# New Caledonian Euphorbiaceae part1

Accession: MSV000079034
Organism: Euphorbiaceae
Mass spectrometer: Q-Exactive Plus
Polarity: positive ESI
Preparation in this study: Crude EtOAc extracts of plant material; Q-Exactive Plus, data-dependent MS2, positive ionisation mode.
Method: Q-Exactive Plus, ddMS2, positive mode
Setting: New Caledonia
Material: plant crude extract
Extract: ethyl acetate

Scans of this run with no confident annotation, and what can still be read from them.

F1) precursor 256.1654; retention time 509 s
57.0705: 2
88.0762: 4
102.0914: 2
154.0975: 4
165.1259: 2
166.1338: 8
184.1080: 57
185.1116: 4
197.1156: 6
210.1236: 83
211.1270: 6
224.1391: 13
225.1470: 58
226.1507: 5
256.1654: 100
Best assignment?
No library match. Formula: undetermined. Low-mass fragments fit 166.1338 C9H16N3+, 154.0975 C7H12N3O+, 88.0762 C4H10NO+.

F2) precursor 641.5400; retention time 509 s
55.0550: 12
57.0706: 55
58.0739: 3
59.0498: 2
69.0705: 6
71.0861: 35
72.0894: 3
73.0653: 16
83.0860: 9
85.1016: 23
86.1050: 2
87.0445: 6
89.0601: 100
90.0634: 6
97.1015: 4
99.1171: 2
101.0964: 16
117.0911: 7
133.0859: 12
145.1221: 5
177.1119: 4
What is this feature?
Tentatively CCCCCCCCCCCCCCCCCCOCCOCCOCCOCCOCCOCCOCCOCCO or a related isomer (C34H70O9, [M+NH4]+). Likely class: Organooxygen compounds. What was isolated is the M+1 isotope of that ion. (p = 0.50)

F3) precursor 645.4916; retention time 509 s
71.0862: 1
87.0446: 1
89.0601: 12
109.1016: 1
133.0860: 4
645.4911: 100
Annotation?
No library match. Formula: undetermined. Low-mass fragments fit 89.0601 C4H9O2+, 87.0446 C4H7O2+, 71.0862 C5H11+.

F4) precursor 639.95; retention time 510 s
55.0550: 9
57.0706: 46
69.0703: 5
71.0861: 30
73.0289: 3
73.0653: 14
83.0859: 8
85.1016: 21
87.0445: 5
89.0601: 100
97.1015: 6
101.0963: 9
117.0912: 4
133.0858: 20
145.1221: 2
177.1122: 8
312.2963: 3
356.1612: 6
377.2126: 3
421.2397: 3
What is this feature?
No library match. Formula: undetermined. Low-mass fragments fit 101.0963 C6H13O+, 97.1015 C7H13+, 89.0601 C4H9O2+, 87.0445 C4H7O2+, 85.1016 C6H13+, 83.0859 C6H11+, 73.0653 C4H9O+, 71.0861 C5H11+, 69.0703 C5H9+, 57.0706 C4H9+, 55.0550 C4H7+.

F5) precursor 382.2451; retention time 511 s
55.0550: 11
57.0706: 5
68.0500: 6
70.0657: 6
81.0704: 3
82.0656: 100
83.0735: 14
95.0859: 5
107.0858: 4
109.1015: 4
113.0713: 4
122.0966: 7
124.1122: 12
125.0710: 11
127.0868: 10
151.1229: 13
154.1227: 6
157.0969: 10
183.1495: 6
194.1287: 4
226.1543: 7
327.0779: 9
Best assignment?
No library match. Formula: undetermined. Low-mass fragments fit 154.1227 C9H16NO+, 151.1229 C9H15N2+, 127.0868 C6H11N2O+, 125.0710 C6H9N2O+, 124.1122 C8H14N+, 122.0966 C8H12N+, 82.0656 C5H8N+, 70.0657 C4H8N+, 68.0500 C4H6N+, 55.0550 C4H7+.

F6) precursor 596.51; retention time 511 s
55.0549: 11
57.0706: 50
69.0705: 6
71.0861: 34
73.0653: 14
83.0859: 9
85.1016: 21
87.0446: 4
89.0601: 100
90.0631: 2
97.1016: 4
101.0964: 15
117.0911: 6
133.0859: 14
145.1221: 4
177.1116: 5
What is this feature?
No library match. Formula: undetermined. Low-mass fragments fit 117.0911 C6H13O2+, 101.0964 C6H13O+, 89.0601 C4H9O2+, 85.1016 C6H13+, 83.0859 C6H11+, 73.0653 C4H9O+, 71.0861 C5H11+, 69.0705 C5H9+, 57.0706 C4H9+, 55.0549 C4H7+.

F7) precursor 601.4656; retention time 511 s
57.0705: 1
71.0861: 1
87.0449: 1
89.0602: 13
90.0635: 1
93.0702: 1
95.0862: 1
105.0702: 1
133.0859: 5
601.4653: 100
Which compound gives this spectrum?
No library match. Formula: undetermined. Low-mass fragments fit 105.0702 C8H9+, 95.0862 C7H11+, 93.0702 C7H9+, 89.0602 C4H9O2+, 87.0449 C4H7O2+, 71.0861 C5H11+, 57.0705 C4H9+.

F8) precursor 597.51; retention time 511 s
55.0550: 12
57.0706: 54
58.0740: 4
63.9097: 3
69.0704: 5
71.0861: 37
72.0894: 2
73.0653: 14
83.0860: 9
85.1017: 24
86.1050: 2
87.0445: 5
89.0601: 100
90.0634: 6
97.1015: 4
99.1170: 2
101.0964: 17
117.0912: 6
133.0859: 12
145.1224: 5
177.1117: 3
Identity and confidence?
Tentative composition C32H70NO8+. What was isolated is the M+1 isotope of that ion. (p = 0.61)

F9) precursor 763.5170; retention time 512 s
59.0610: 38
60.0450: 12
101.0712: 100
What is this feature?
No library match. Formula: undetermined. Low-mass fragments fit 101.0712 C4H9N2O+, 60.0450 C2H6NO+, 59.0610 C2H7N2+.

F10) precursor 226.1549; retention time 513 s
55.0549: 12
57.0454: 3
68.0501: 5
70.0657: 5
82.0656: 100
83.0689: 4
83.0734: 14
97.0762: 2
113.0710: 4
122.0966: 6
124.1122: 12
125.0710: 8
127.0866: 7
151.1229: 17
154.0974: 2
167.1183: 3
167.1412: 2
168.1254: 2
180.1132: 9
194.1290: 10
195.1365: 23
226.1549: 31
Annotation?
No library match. Formula: undetermined. Low-mass fragments fit 151.1229 C9H15N2+, 125.0710 C6H9N2O+, 124.1122 C8H14N+, 122.0966 C8H12N+, 82.0656 C5H8N+, 55.0549 C4H7+.

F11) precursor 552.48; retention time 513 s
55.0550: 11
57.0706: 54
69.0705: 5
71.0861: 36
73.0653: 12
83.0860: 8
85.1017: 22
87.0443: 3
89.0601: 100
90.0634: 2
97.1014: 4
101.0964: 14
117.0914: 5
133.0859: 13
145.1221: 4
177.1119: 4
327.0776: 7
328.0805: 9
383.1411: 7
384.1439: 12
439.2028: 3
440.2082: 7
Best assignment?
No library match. Formula: undetermined. Low-mass fragments fit 101.0964 C6H13O+, 89.0601 C4H9O2+, 85.1017 C6H13+, 83.0860 C6H11+, 73.0653 C4H9O+, 71.0861 C5H11+, 69.0705 C5H9+, 57.0706 C4H9+, 55.0550 C4H7+.

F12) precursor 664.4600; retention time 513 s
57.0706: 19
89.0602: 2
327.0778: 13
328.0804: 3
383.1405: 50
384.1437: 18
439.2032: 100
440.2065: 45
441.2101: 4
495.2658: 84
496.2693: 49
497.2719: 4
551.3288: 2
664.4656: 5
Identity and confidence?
[M+H]+ of C42H63O4P, probably Tris(2,4-di-tert-butylphenyl)phosphate, CC(C)(C)c1ccc(OP(=O)(Oc2ccc(C(C)(C)C)cc2C(C)(C)C)Oc2ccc(C(C)(C)C)cc2C(C)(C)C)c(C(C)(C)C)c1. Likely class: Organic phosphoric acids and derivatives. What was isolated is the M+1 isotope of that ion. (p = 0.75)

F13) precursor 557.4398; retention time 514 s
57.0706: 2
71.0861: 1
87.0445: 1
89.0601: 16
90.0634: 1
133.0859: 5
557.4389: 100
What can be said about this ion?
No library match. Formula: undetermined. Low-mass fragments fit 89.0601 C4H9O2+, 71.0861 C5H11+, 57.0706 C4H9+.

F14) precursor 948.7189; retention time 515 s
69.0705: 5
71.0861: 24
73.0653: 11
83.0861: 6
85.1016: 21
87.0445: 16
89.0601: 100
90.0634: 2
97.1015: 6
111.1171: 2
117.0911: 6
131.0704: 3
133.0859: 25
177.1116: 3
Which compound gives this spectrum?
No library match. Formula: undetermined. Low-mass fragments fit 117.0911 C6H13O2+, 97.1015 C7H13+, 89.0601 C4H9O2+, 87.0445 C4H7O2+, 85.1016 C6H13+, 83.0861 C6H11+, 73.0653 C4H9O+, 71.0861 C5H11+, 69.0705 C5H9+.

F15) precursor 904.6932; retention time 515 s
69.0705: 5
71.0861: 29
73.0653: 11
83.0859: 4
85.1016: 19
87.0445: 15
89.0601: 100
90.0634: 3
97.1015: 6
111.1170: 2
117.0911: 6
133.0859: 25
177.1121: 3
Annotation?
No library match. Formula: undetermined. Low-mass fragments fit 117.0911 C6H13O2+, 97.1015 C7H13+, 89.0601 C4H9O2+, 87.0445 C4H7O2+, 85.1016 C6H13+, 73.0653 C4H9O+, 71.0861 C5H11+, 69.0705 C5H9+.

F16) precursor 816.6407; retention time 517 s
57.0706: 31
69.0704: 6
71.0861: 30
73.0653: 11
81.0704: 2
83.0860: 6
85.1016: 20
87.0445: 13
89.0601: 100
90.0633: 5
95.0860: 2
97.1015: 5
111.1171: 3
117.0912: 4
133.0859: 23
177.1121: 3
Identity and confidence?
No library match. Formula: undetermined. Low-mass fragments fit 97.1015 C7H13+, 89.0601 C4H9O2+, 87.0445 C4H7O2+, 85.1016 C6H13+, 83.0860 C6H11+, 73.0653 C4H9O+, 71.0861 C5H11+, 69.0704 C5H9+, 57.0706 C4H9+.

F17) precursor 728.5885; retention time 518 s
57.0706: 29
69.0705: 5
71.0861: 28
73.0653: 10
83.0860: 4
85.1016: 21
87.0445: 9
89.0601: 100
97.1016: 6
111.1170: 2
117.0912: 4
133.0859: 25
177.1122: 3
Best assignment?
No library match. Formula: undetermined. Low-mass fragments fit 97.1016 C7H13+, 89.0601 C4H9O2+, 87.0445 C4H7O2+, 85.1016 C6H13+, 73.0653 C4H9O+, 71.0861 C5H11+, 57.0706 C4H9+.

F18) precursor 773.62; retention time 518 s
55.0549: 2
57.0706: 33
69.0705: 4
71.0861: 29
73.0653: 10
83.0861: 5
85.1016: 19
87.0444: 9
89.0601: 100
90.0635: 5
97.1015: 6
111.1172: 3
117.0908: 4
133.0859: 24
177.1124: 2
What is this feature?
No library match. Formula: undetermined. Low-mass fragments fit 97.1015 C7H13+, 89.0601 C4H9O2+, 87.0444 C4H7O2+, 85.1016 C6H13+, 73.0653 C4H9O+, 71.0861 C5H11+, 57.0706 C4H9+.

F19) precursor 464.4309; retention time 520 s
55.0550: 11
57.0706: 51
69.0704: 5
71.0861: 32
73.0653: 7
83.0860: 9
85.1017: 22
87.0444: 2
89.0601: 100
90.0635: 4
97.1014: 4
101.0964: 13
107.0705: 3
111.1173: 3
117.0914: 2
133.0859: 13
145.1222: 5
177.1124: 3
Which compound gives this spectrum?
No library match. Formula: undetermined. Low-mass fragments fit 101.0964 C6H13O+, 89.0601 C4H9O2+, 85.1017 C6H13+, 83.0860 C6H11+, 73.0653 C4H9O+, 71.0861 C5H11+, 57.0706 C4H9+, 55.0550 C4H7+.

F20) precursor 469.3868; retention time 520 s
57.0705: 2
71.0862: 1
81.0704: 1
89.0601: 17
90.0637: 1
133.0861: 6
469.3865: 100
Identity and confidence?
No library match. Formula: undetermined. Low-mass fragments fit 133.0861 C6H13O3+, 89.0601 C4H9O2+, 71.0862 C5H11+, 57.0705 C4H9+.

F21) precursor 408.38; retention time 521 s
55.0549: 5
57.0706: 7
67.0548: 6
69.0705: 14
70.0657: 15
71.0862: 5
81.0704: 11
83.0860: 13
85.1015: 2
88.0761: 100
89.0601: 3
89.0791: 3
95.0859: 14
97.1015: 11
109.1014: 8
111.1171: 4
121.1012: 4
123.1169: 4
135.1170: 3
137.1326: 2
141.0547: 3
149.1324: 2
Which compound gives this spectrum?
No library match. Formula: undetermined. Low-mass fragments fit 109.1014 C8H13+, 97.1015 C7H13+, 95.0859 C7H11+, 88.0761 C4H10NO+, 83.0860 C6H11+, 81.0704 C6H9+, 71.0862 C5H11+, 70.0657 C4H8N+, 69.0705 C5H9+, 67.0548 C5H7+, 57.0706 C4H9+, 55.0549 C4H7+.

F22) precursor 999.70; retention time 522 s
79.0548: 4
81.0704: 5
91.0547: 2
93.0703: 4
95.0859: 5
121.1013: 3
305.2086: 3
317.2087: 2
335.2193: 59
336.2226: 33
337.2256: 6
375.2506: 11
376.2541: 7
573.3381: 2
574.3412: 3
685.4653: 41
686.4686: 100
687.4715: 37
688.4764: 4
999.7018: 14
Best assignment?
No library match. Formula: undetermined. Low-mass fragments fit 95.0859 C7H11+, 81.0704 C6H9+.
